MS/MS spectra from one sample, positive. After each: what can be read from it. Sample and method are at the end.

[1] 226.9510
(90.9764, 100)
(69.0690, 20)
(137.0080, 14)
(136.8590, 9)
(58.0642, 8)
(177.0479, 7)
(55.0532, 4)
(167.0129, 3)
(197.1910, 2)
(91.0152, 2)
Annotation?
Unknown.

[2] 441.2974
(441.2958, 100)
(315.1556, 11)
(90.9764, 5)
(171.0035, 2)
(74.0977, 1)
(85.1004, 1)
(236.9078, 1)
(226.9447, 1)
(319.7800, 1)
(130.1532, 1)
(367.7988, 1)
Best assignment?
Likely Diisononyl phthalate, CC(C)CCCCCCOC(=O)c1ccccc1C(=O)OCCCCCCC(C)C or a close isomer (C26H42O4, [M+Na]+). Estimated probability 0.70.
Candidates for C26H42O4 [M+Na]+, with the chance of each: Diisononyl phthalate, CC(C)CCCCCCOC(=O)c1ccccc1C(=O)OCCCCCCC(C)C (0.70); Bis(3,5,5-trimethylhexyl) phthalate, CC(CCOC(=O)c1ccccc1C(=O)OCCC(C)CC(C)(C)C)CC(C)(C)C (0.07); Dinonyl phthalate, CCCCCCCCCOC(=O)c1ccccc1C(=O)OCCCCCCCCC (0.05); bis(2,4-dimethylheptyl) benzene-1,2-dicarboxylate, CCCC(C)CC(C)COC(=O)c1ccccc1C(=O)OCC(C)CC(C)CCC (0.03); other (0.15)

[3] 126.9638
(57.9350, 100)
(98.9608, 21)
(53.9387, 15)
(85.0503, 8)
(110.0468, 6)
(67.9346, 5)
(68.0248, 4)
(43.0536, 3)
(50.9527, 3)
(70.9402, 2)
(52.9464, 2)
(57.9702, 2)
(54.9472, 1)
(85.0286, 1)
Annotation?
Reads as inorganic or metal-containing ion. Estimated probability 0.80.

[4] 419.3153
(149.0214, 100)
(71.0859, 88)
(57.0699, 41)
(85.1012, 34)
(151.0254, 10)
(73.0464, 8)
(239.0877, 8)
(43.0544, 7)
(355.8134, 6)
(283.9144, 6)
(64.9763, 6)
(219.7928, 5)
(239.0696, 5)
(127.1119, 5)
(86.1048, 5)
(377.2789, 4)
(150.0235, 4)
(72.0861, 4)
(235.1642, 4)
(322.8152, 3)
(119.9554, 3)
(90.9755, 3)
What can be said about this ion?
Tentative composition C26H43O4+. This spectrum alone may not be enough to confirm it. Estimated probability 0.78.

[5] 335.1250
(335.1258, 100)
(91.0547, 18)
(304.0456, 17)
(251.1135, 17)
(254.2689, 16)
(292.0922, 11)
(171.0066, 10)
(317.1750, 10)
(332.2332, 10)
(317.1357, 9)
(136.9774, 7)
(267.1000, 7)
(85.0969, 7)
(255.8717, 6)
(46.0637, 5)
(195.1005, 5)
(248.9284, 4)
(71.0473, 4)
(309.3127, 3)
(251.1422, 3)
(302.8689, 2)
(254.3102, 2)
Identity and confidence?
Tentatively Benzyl butyl phthalate, CCCCOC(=O)c1ccccc1C(=O)OCc1ccccc1 or a related isomer (C19H20O4, [M+Na]+).

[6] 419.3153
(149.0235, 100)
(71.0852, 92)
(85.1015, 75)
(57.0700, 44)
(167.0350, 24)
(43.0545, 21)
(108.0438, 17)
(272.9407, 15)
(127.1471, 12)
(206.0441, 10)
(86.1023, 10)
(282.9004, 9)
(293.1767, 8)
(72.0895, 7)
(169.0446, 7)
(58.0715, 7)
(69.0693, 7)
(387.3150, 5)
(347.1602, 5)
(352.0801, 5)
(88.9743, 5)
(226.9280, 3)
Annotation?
Tentatively Diisononyl phthalate, CC(C)CCCCCCOC(=O)c1ccccc1C(=O)OCCCCCCC(C)C or a related isomer (C26H42O4, [M+H]+). Estimated probability 0.67.
Candidates for C26H42O4 [M+H]+, with the chance of each: Diisononyl phthalate, CC(C)CCCCCCOC(=O)c1ccccc1C(=O)OCCCCCCC(C)C (0.67); Bis(3,5,5-trimethylhexyl) phthalate, CC(CCOC(=O)c1ccccc1C(=O)OCCC(C)CC(C)(C)C)CC(C)(C)C (0.08); other (0.25)

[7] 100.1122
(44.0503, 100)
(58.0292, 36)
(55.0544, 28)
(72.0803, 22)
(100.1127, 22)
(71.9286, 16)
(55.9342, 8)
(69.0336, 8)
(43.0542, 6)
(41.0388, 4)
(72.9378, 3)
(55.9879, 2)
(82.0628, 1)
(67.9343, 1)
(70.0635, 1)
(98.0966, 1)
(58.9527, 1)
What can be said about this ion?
Neutral losses: C2H4 to 72.0803, C2H7N to 55.0544, C4H8 to 44.0503. Tentative composition C6H14N+. This spectrum alone may not be enough to confirm it. Estimated probability 0.84.
Candidates for C6H13N [M+H]+, with the chance of each: CC1CCCCN1 (0.09); Cyclohexylamine, NC1CCCCC1 (0.05); other (0.86)

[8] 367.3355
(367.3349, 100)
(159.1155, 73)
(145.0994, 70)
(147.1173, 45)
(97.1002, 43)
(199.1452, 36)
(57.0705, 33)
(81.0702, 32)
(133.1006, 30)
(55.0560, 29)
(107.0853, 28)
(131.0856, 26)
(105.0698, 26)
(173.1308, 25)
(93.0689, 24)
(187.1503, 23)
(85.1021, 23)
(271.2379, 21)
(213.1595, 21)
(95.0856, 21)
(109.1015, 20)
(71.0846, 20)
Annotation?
Ion formula C27H43+; adduct and structure open.

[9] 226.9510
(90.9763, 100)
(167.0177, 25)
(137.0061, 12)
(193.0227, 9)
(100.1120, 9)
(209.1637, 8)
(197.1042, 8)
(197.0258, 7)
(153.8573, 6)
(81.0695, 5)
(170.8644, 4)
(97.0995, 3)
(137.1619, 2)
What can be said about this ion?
No annotation.

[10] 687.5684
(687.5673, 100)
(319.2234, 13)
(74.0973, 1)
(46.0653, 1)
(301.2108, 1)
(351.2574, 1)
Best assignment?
Likely the lipid CE 18:2;O (C45H76O3, [M+Na]+). Estimated probability 0.80.

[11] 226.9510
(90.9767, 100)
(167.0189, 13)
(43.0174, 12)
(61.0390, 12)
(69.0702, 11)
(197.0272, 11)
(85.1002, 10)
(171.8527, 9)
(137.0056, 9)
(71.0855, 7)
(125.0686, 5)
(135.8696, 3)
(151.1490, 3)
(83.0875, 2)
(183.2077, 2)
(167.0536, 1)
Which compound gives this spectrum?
No annotation.

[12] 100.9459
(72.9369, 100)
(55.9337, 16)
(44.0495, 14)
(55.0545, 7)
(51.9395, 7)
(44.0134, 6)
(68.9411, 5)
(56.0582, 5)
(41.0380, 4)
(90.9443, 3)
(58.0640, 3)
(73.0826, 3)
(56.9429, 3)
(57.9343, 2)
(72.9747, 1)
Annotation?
Reads as inorganic or metal-containing ion. Estimated probability 0.80.

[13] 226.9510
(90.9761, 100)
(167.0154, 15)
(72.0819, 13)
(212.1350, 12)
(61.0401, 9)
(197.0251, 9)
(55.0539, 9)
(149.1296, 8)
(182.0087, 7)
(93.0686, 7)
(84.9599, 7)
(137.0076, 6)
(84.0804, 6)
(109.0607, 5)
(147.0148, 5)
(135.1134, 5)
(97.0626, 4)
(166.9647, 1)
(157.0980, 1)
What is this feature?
No annotation.

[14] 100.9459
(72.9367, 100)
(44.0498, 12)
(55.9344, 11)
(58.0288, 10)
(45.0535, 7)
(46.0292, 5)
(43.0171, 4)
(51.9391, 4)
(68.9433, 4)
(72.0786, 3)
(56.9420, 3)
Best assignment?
Reads as inorganic or metal-containing ion. Estimated probability 0.80.

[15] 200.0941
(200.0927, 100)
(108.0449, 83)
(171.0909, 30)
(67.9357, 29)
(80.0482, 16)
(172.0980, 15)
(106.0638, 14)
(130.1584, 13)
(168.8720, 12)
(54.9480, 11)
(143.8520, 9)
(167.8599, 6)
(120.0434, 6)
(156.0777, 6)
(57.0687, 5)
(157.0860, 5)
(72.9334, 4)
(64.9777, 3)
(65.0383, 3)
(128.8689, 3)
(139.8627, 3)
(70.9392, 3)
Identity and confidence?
Neutral losses: CO to 172.0980. By mass alone: 171.0909 C11H11N2+, 108.0449 C6H6NO+.

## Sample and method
Organism: Homo sapiens
Instrument: 6545 Q-TOF LC/MS
Study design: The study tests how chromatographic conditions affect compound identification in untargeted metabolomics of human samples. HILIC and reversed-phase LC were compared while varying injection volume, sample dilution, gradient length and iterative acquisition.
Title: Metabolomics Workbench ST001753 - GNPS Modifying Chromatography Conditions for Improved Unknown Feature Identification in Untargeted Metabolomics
Tags: GNPS
